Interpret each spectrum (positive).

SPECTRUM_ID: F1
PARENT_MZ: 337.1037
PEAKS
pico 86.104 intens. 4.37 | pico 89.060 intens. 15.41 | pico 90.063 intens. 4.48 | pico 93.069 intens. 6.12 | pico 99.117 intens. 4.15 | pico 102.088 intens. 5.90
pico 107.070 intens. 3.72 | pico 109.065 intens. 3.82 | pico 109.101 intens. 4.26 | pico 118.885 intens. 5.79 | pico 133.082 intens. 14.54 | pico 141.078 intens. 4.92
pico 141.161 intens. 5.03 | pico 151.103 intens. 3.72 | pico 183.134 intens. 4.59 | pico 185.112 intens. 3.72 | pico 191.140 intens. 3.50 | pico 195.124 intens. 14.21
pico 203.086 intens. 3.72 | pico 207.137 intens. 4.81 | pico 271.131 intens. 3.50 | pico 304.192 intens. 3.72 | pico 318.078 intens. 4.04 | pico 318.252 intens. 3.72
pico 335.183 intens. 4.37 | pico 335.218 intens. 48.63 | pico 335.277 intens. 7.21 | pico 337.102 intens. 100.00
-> Best ion formula, uncertain: C18H18NaO5+. A better scan would help confirm this. Retention time: 4.0 min.

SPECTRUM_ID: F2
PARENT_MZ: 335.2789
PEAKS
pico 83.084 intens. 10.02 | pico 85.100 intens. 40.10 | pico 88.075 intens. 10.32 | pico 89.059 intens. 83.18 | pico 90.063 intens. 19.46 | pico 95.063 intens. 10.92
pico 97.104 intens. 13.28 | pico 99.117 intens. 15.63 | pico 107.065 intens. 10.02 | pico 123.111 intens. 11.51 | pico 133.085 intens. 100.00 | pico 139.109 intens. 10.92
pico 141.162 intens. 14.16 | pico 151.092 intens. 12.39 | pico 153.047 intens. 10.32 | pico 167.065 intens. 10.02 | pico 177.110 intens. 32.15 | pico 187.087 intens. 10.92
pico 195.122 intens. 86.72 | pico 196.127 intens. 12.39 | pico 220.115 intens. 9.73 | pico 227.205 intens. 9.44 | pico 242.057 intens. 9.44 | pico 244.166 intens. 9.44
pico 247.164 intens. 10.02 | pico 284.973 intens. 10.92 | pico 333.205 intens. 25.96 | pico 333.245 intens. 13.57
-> Ion C18H39O5+, likely [M+H]+ of C18H38O5; structure open. A better scan would help confirm this. (p = 0.77). Retention time: 3.9 min.
Chance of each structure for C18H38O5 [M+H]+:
- 2-[2-[2-(2-decoxyethoxy)ethoxy]ethoxy]ethanol, CCCCCCCCCCOCCOCCOCCOCCO: 28%
- 2-[2-[2-[2-(3-methylnonoxy)ethoxy]ethoxy]ethoxy]ethanol, CCCCCCC(C)CCOCCOCCOCCOCCO: 3%
- other: 69%
Peaks:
- 195.122 C8H19O5+ loss of C10H20
- 99.117 C7H15+
- 85.100 C6H13+

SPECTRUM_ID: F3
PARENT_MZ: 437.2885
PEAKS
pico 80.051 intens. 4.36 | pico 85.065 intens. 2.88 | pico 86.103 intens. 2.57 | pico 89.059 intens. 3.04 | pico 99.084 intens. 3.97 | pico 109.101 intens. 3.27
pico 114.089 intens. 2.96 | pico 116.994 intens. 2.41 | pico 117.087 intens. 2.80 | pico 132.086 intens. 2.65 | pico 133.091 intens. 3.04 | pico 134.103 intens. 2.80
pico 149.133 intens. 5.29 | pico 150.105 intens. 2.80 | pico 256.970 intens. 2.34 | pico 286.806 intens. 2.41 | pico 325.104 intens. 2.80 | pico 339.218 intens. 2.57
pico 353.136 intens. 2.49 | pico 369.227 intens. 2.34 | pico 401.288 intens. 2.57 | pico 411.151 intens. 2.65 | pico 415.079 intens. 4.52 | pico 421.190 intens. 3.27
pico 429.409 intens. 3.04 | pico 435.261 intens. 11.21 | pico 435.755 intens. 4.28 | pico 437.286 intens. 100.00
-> Neutral losses: C5H8 to 369.227. Fragments with one fitting formula: 109.101 C8H13+, 89.059 C4H9O2+. Commonly read as 89.059 (polyethylene glycol unit), though other structures fit. Retention time: 4.0 min.

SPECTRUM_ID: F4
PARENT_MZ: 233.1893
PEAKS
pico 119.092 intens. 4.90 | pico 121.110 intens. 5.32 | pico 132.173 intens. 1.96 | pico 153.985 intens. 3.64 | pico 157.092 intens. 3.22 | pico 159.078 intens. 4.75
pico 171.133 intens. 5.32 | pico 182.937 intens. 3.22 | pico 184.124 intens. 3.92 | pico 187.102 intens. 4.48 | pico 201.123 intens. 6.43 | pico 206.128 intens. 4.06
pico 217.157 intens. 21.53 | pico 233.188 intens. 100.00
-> Composition C16H25O+; not identified further. A better scan would help confirm this. Retention time: 4.1 min.

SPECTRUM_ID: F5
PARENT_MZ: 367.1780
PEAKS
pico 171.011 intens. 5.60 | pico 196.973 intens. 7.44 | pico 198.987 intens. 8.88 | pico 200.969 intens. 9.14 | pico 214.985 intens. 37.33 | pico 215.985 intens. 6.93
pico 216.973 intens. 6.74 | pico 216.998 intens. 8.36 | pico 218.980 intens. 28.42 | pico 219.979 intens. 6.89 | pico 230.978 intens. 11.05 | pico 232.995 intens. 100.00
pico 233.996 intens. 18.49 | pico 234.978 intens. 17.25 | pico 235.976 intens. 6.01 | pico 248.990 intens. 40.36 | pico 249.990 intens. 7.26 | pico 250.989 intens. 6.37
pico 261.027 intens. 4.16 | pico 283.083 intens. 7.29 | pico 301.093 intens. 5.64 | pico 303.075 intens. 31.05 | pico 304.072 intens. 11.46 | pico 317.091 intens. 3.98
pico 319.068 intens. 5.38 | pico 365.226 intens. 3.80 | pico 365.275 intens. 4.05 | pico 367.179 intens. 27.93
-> Probably not a sample metabolite as such: iron adduct ion, FeC15H35O6+. (p = 0.82). Retention time: 4.1 min.

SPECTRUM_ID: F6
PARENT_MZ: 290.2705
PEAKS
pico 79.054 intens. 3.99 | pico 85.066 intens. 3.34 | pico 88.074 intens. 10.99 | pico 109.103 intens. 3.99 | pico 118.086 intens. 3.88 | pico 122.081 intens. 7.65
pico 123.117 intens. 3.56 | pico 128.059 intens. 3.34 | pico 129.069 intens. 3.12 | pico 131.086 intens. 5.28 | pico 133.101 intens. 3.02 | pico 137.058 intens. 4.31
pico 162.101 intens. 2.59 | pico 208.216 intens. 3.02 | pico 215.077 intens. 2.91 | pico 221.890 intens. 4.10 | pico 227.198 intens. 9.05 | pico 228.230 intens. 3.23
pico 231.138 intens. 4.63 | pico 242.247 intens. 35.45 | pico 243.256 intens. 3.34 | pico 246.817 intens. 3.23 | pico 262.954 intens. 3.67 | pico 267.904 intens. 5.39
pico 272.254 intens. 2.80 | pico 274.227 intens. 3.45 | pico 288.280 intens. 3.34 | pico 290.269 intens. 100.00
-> Composition C16H36NO3+; not identified further. A better scan would help confirm this. (p = 0.93). Retention time: 3.7 min.
Chance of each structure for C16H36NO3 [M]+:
- dodecyl-hydroxy-bis(2-hydroxyethyl)azanium, CCCCCCCCCCCC[N+](O)(CCO)CCO: 30%
- other: 70%
Peaks:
- 290.269 C16H36NO3+ (precursor)
- 242.247 C15H32NO+ loss of CH4O2
- 133.101 C10H13+ loss of C6H23NO3
- 123.117 C9H15+ loss of C7H21NO3
- 122.081 C4H12NO3+ loss of C12H24
- 118.086 C5H12NO2+ loss of C11H24O
- 79.054 C6H7+

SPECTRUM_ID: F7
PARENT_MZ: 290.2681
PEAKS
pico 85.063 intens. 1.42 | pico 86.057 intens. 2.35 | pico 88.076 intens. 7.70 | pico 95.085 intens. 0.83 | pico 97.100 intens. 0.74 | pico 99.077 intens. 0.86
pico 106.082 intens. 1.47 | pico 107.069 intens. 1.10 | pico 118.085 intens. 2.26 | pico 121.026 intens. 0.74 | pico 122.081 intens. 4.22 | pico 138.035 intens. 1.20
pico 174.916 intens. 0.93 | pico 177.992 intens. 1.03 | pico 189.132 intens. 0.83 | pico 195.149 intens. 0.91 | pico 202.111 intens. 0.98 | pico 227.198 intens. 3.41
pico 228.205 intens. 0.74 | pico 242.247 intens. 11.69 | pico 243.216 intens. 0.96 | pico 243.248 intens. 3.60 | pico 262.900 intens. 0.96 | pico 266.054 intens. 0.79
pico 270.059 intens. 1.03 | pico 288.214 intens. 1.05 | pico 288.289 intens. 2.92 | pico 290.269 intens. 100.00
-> Best ion formula, uncertain: C16H36NO3+. (p = 0.69). Retention time: 3.8 min.
Peaks:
- 290.269 C16H36NO3+ (precursor)
- 242.247 C15H32NO+ loss of CH4O2
- 122.081 C4H12NO3+ loss of C12H24
- 97.100 C7H13+ loss of C9H23NO3
- 95.085 C7H11+ loss of C9H25NO3
- 88.076 C4H10NO+

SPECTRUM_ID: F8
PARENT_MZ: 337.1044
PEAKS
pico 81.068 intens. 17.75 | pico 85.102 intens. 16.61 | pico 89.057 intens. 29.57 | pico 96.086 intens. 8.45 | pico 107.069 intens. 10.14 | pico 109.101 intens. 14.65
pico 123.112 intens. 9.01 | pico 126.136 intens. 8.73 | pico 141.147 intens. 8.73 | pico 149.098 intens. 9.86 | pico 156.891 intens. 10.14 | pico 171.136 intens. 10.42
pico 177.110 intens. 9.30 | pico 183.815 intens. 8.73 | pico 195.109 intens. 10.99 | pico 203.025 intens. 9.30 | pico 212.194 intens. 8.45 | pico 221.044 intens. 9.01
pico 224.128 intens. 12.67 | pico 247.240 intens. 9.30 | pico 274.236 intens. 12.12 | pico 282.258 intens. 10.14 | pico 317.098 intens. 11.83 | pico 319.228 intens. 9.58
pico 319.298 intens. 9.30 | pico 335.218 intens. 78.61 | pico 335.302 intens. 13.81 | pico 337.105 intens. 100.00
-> Best ion formula, uncertain: C18H18NaO5+. Retention time: 4.0 min.

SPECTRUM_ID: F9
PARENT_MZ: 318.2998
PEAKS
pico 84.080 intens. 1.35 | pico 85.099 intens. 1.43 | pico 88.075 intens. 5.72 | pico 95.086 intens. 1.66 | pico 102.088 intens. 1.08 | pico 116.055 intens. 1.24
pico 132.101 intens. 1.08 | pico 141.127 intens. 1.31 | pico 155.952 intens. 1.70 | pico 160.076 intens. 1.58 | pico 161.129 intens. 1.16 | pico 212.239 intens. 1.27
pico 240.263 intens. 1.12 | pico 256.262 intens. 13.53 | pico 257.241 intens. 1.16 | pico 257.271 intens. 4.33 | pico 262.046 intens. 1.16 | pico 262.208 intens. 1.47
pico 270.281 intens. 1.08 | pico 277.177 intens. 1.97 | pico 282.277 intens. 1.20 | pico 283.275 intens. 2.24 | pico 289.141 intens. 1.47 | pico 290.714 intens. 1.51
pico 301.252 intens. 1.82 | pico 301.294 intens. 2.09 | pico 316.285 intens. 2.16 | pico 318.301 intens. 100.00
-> Best ion formula, uncertain: C18H40NO3+. (p = 0.87). Retention time: 3.7 min.
Peaks:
- 318.301 C18H40NO3+ (precursor)
- 256.262 C16H34NO+ loss of C2H6O2
- 141.127 C9H17O+ loss of C9H23NO2
- 132.101 C6H14NO2+ loss of C12H26O
- 95.086 C7H11+
- 88.075 C4H10NO+
- 84.080 C5H10N+

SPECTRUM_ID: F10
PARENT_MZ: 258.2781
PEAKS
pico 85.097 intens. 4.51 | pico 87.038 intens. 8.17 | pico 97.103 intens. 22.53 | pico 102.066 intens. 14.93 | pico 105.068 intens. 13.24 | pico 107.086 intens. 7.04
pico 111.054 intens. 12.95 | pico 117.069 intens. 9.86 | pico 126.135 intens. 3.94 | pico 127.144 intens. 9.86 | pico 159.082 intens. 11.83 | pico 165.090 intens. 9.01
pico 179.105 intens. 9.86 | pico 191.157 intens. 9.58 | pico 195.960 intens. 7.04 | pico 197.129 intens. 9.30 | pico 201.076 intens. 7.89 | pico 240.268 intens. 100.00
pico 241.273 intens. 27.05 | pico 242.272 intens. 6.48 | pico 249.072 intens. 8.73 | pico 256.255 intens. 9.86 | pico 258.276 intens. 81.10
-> Neutral losses: H2O to 240.268. Tentative formulas, best first: C16H36NO+, score 0.34. Retention time: 4.1 min.

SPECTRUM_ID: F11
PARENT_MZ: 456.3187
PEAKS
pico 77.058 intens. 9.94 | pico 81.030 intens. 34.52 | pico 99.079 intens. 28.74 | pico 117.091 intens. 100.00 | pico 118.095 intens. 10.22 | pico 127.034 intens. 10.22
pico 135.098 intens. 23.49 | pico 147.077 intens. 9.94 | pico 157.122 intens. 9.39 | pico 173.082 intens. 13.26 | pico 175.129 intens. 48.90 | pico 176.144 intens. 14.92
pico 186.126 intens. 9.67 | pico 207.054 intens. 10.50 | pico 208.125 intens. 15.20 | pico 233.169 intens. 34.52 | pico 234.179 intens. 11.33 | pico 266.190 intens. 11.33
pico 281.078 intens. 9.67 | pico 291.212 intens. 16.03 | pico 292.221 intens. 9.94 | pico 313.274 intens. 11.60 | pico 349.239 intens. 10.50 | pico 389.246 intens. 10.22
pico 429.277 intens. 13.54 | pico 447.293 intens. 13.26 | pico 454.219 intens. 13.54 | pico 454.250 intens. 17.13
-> Fragments with one fitting formula: 157.122 C9H17O2+, 117.091 C6H13O2+. Retention time: 4.1 min.

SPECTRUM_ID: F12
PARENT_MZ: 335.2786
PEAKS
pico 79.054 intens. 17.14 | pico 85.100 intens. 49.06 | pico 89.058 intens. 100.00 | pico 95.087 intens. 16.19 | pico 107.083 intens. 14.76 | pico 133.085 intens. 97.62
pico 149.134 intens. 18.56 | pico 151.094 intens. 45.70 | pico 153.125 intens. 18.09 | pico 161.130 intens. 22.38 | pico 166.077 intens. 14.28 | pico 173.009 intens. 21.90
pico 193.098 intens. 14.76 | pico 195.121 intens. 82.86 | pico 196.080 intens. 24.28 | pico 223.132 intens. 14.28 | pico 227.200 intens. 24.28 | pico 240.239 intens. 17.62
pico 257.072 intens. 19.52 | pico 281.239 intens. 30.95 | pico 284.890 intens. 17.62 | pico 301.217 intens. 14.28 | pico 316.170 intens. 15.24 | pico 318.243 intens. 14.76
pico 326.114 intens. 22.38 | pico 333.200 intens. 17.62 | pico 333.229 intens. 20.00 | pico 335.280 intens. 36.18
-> Best ion formula, uncertain: C18H39O5+. Retention time: 3.9 min.

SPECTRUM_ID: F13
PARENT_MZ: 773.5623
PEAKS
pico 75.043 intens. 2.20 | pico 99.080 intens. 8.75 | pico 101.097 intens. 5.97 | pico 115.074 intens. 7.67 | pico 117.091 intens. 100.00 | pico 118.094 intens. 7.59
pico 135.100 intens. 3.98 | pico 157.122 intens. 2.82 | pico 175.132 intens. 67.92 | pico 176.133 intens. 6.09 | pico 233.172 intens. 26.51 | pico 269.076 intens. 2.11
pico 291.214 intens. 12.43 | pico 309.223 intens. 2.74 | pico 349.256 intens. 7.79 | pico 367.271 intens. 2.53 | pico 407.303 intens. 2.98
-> [M+H]+ of C39H80O14; best candidate, uncertain: CC(O)COC(C)COC(C)COC(C)COC(C)COC(C)COC(C)COC(C)COC(C)COC(C)COC(C)COC(C)COC(C)CO. Class: Organooxygen compounds. (p = 0.61). Retention time: 3.7 min.
Chance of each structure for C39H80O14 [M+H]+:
- CC(O)COC(C)COC(C)COC(C)COC(C)COC(C)COC(C)COC(C)COC(C)COC(C)COC(C)COC(C)COC(C)CO: 61%
- other: 39%
Peaks:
- 175.132 C9H19O3+
- 117.091 C6H13O2+
- 101.097 C6H13O+
- 99.080 C6H11O+

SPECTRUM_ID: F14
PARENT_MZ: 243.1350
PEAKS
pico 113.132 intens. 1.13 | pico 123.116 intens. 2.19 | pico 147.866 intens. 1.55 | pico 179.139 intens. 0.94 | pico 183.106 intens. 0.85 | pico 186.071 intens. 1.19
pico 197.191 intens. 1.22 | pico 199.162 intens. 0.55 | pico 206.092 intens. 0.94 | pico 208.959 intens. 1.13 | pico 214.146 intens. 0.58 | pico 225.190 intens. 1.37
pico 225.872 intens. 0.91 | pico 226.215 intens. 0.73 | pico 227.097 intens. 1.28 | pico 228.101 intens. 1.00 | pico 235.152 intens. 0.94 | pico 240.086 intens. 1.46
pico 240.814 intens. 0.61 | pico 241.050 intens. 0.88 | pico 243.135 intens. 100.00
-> Fragments with one fitting formula: 123.116 C9H15+, 113.132 C8H17+. Retention time: 4.1 min.

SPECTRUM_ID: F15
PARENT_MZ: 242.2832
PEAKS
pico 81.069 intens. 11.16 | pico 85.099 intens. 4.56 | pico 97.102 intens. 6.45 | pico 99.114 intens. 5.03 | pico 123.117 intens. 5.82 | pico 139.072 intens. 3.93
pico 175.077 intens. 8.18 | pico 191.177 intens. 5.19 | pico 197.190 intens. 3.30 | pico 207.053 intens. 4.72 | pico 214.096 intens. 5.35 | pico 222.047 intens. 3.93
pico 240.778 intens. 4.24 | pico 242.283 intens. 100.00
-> Best ion formula, uncertain: C16H36N+. Retention time: 3.6 min.

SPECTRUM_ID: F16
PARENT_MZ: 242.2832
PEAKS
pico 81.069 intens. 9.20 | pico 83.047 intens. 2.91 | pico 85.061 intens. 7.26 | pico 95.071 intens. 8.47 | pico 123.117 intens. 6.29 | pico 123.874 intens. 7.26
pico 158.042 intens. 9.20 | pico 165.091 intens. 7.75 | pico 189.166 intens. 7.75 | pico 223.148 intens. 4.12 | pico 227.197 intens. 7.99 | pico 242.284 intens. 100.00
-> Composition C16H36N+; not identified further. A better scan would help confirm this. Retention time: 3.6 min.

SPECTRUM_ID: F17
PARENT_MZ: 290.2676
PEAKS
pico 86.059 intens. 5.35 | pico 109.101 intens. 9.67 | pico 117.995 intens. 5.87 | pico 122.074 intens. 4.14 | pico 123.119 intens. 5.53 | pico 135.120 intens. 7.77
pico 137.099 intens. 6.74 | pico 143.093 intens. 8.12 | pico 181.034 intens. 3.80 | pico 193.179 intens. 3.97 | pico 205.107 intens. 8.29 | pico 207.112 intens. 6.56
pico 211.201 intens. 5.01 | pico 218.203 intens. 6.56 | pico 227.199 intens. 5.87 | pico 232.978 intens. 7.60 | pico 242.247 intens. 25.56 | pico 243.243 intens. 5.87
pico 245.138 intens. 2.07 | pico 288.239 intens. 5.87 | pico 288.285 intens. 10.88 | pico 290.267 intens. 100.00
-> Best ion formula, uncertain: C16H36NO3+. A better scan would help confirm this. Retention time: 3.8 min.

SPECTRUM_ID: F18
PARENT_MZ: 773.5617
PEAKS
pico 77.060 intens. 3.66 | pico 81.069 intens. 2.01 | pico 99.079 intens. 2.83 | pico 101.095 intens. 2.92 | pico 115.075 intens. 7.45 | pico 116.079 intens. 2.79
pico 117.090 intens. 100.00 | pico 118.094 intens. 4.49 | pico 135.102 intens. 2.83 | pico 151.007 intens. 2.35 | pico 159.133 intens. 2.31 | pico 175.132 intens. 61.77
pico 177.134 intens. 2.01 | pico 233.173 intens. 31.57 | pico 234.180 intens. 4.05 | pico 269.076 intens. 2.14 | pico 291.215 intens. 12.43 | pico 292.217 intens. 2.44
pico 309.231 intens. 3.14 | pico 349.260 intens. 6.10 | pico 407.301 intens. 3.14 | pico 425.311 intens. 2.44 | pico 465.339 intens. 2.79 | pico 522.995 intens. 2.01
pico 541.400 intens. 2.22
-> [M+H]+ of C39H80O14; best candidate, uncertain: CC(O)COC(C)COC(C)COC(C)COC(C)COC(C)COC(C)COC(C)COC(C)COC(C)COC(C)COC(C)COC(C)CO. Class: Organooxygen compounds. (p = 0.60). Retention time: 3.7 min.
Chance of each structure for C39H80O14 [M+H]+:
- CC(O)COC(C)COC(C)COC(C)COC(C)COC(C)COC(C)COC(C)COC(C)COC(C)COC(C)COC(C)COC(C)CO: 60%
- other: 40%
Peaks:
- 291.215 C15H31O5+
- 233.173 C12H25O4+
- 175.132 C9H19O3+
- 117.090 C6H13O2+
- 115.075 C6H11O2+

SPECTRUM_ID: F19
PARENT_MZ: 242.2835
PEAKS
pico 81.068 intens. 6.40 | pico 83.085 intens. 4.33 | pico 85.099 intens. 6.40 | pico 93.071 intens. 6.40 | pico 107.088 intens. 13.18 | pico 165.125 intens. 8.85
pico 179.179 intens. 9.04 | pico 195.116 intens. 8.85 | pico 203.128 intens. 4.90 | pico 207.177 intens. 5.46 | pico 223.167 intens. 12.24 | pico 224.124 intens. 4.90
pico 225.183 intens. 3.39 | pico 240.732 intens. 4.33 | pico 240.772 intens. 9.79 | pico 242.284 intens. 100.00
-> Composition C16H36N+; not identified further. A better scan would help confirm this. Retention time: 3.7 min.

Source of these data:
Acquired on: maXis
Study design: Human fecal swab extracts from a citizen-science cohort were profiled by untargeted LC-MS/MS to explore the stool metabolome. Samples were chosen to contrast antibiotic use history and the number of different plants eaten per week. Swab and solvent blanks were run alongside the samples.
Run type: blank
Data set: AMG 500 09202016
Tags: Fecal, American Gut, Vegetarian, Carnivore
